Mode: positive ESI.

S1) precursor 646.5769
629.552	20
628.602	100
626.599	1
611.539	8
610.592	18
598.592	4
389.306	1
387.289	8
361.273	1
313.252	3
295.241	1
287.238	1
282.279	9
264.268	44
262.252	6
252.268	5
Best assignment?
Composition C41H76NO4+; not identified further. Much of the strong signal is not assigned to this ion. It comes off at 483 s.

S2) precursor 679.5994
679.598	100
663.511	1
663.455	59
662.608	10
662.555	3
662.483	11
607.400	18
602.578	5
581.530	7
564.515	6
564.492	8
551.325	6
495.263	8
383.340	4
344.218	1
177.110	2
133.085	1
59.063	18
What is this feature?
Tentative composition C41H79N2O5+. This ion alone may not settle the call. It comes off at 484 s.

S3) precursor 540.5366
540.535	100	precursor
538.828	1
311.294	10	C20H39O2+
274.278	1
256.264	10	C16H34NO+
Annotation?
A weak lead: Cer 34:0;O2, C34H69NO3, [M+H]+. (p = 0.53). It comes off at 485 s.

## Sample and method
Source: Mus musculus
Study design: Macrophages from wild type and RAGE knockout mice were left untreated or exposed to BSA control, palmitate plus oleate, or conditioned media from adipocytes treated with BSA or palmitate plus oleate. The study examines how fatty acids and genotype affect macrophage lipid levels, with 4 replicates per group.
Run details: treatment: adipocyte conditioned medium, BSA; genotype: wild type; material: macrophages; method: QTOF positive mode
Title: Metabolomics Workbench ST000684 - GNPS - Effect of fatty acids on macrophage (wild type versus knockout) lipid levels
MassIVE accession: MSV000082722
